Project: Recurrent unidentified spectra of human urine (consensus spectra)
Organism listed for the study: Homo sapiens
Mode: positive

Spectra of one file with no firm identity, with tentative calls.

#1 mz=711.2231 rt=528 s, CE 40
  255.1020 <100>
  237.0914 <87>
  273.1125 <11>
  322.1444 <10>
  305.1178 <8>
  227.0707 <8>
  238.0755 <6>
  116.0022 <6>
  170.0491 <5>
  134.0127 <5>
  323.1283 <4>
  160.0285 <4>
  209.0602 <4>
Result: Formula candidates: C25H44ClN2O19+ (97% of fragment height). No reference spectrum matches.

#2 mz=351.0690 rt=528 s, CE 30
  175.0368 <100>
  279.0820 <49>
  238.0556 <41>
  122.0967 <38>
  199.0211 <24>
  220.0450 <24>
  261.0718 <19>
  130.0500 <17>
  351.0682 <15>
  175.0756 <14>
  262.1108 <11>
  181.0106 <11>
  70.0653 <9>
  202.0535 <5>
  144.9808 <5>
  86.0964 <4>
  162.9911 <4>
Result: Ion C14H16NaO9+, likely [M+Na]+ of C14H16O9; structure open.

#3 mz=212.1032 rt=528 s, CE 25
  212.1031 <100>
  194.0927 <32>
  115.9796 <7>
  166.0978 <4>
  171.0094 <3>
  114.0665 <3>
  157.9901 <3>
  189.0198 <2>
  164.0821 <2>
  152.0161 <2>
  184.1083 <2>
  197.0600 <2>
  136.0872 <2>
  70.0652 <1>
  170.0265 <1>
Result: Ion C9H14N3O3+, likely [M+H]+ of C9H13N3O3; structure open. (p = 0.85).
Fragment ions: 212.1031: C9H14N3O3+ precursor; 194.0927: C9H12N3O2+ loss of H2O; 184.1083: C8H14N3O2+ loss of CO; 166.0978: C8H12N3O+ loss of CH2O2; 164.0821: C8H10N3O+ loss of CH4O2; 136.0872: C7H10N3+ loss of C2H4O3; 114.0665: C4H8N3O+ loss of C5H6O2; 70.0652: C4H8N+ loss of C5H6N2O3

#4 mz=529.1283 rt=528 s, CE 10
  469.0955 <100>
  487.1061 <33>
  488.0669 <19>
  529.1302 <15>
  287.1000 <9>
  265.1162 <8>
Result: Formula candidates: C19H26N2NaO14+ (78% of fragment height); C25H25N2O9S+ (78% of fragment height). If right, neutral C19H26N2O14, [M+Na]+. If C19H26N2NaO14+: peaks explained: 487.1061 C18H24NaO14+, 469.0955 C18H22NaO13+, 287.1000 C13H16N2NaO4+, 265.1162 C11H18N2NaO4+. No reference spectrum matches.

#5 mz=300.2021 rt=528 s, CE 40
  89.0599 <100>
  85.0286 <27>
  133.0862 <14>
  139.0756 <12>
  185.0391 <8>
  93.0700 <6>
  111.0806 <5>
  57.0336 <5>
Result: [M+NH4]+ of C12H26O7, probably Hexaethylene glycol, OCCOCCOCCOCCOCCOCCO. Class: Organooxygen compounds. (p = 0.83).
Possible structures for C12H26O7 [M+NH4]+ (probability): Hexaethylene glycol, OCCOCCOCCOCCOCCOCCO: 0.83; something else: 0.17
Fragment ions: 139.0756: C8H11O2+ loss of C4H19NO5; 133.0862: C6H13O3+ (piece *CCOCCOCCO); 111.0806: C7H11O+ loss of C5H19NO6; 93.0700: C7H9+; 89.0599: C4H9O2+ (piece *CCOCCO); 85.0286: C4H5O2+; 57.0336: C3H5O+

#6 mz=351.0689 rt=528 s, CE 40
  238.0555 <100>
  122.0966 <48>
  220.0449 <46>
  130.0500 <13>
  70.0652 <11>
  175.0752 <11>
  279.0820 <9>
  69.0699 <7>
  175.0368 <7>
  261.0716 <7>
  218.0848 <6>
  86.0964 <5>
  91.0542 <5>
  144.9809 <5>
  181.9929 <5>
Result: Small ions: 130.0500 C5H8NO3+, 122.0966 C8H12N+, 91.0542 C7H7+, 86.0964 C5H12N+, 70.0652 C4H8N+, 69.0699 C5H9+. No formula scored well. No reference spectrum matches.

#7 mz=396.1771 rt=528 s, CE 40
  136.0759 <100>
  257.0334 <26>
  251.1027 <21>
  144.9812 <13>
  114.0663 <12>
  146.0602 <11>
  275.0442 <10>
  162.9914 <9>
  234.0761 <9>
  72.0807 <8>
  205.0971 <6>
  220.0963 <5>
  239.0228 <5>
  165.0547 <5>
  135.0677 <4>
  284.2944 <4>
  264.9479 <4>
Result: Tentatively Tyr-Val-Asp, CC(C)C(NC(=O)C(N)Cc1ccc(O)cc1)C(=O)NC(CC(=O)O)C(=O)O or a related isomer (C18H25N3O7, [M+H]+). (p = 0.51).
Fragment ions: 251.1027: C12H15N2O4+ loss of C6H11NO3; 234.0761: C12H12NO4+ loss of C6H14N2O3; 220.0963: C12H14NO3+ loss of C6H12N2O4; 205.0971: C11H13N2O2+ loss of C7H13NO5; 165.0547: C9H9O3+; 146.0602: C9H8NO+; 136.0759: C8H10NO+; 114.0663: C4H8N3O+; 72.0807: C4H10N+

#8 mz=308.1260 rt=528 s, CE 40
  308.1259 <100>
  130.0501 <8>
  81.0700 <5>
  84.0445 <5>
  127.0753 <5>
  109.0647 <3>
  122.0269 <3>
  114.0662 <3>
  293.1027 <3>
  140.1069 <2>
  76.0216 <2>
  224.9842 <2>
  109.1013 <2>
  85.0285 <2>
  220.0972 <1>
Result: Small ions: 140.1069 C8H14NO+, 130.0501 C5H8NO3+, 127.0753 C7H11O2+, 114.0662 C4H8N3O+, 109.1013 C8H13+, 109.0647 C7H9O+, 85.0285 C4H5O2+, 84.0445 C4H6NO+, 81.0700 C6H9+. Commonly read as 84.0445 (glutamate or glutamine fragment), though other structures fit. Formula candidates: C12H23NO6P+ (74% of fragment height). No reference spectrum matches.
